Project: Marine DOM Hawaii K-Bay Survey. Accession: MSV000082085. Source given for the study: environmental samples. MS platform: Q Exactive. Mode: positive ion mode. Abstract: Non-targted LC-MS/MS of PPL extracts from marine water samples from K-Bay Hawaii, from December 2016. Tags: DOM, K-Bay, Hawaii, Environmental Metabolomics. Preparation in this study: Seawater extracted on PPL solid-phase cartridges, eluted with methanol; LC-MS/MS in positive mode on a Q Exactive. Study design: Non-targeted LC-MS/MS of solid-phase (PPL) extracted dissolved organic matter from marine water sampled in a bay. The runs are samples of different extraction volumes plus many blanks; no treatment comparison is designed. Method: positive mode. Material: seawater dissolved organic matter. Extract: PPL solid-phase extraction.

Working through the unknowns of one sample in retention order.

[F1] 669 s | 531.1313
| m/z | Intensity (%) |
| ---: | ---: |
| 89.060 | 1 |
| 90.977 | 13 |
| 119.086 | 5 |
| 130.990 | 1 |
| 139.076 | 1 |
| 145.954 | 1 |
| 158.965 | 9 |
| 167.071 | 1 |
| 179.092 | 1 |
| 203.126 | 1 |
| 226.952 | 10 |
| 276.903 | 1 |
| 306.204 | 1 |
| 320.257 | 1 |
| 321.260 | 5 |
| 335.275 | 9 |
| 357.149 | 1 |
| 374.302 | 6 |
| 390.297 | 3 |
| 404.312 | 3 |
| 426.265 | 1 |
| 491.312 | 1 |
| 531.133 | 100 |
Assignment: Low-mass fragments fit 167.071 C9H11O3+, 139.076 C8H11O2+, 119.086 C9H11+, 89.060 C4H9O2+.

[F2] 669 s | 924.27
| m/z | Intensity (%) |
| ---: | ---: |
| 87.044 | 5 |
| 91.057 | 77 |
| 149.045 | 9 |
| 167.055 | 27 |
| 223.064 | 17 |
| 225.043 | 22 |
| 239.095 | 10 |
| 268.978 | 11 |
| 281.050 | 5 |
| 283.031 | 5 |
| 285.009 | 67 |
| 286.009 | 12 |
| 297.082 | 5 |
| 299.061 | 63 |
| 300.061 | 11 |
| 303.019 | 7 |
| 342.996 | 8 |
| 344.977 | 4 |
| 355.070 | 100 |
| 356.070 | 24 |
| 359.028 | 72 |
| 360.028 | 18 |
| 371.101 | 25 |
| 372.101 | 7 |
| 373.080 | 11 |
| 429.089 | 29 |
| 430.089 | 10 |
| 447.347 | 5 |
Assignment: Reads as siloxane background ion. Confidence 0.95.

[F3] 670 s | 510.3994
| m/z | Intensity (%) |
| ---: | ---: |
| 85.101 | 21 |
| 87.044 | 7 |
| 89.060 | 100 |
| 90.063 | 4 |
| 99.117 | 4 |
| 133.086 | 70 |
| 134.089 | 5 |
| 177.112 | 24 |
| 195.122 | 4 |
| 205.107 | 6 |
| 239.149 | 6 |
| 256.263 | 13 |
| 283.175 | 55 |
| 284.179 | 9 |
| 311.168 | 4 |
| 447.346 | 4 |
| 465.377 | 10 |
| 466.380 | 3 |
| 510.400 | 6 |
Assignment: Low-mass fragments fit 133.086 C6H13O3+, 89.060 C4H9O2+, 87.044 C4H7O2+, 85.101 C6H13+.
